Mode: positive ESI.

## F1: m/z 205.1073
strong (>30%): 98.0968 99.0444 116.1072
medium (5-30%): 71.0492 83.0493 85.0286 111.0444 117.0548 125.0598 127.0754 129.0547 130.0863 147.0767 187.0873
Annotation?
Tentative composition C9H17O5+. It comes off at 2.4 min.

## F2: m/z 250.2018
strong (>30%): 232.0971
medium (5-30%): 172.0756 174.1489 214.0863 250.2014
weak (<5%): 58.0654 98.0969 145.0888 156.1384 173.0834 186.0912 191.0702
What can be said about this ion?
The ion is C12H28NO4+. A better scan would help confirm this. Some main peaks are unassigned, so the spectrum may be mixed. It comes off at 2.4 min.

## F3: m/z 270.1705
strong (>30%): 82.0652 [C5H8N+] 140.1068 [C8H14NO+] 155.0577 [C7H9NO3+•] 164.0705 252.0867 270.1699 [precursor]
medium (5-30%): 137.0469 [C7H7NO2+•] 138.0548 [C7H8NO2+] 166.1226 [C10H16NO+] 176.1069 [C11H14NO+] 212.1281 [C11H18NO3+] 224.1646 [C13H22NO2+] 234.0763 252.1591 [C14H22NO3+]
What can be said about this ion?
Likely formula C14H23NO4 ([M+H]+, ion C14H24NO4+). (p = 0.77). It comes off at 2.9 min.

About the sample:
Species named by the depositors: Cyanobacteria
MS platform: Q Exactive
Study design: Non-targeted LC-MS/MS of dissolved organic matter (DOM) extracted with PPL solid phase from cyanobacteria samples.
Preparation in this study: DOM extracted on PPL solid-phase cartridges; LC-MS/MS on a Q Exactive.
Material: dissolved organic matter PPL extract
Extract: PPL solid phase extraction
Study: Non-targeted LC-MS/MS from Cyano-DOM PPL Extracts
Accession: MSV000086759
